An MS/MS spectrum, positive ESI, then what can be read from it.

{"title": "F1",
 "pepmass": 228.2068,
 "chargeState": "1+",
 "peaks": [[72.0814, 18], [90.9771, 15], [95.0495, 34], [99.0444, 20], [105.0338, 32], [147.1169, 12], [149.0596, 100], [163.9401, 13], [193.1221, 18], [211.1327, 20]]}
Best ion formula, uncertain: C12H26N3O+. This scan alone may not settle the call. Some main peaks are unassigned, so the spectrum may be mixed. tR 190 s.

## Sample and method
Organism or sample type: Homo sapiens
Instrument: Q Exactive
Material: blood plasma
Project: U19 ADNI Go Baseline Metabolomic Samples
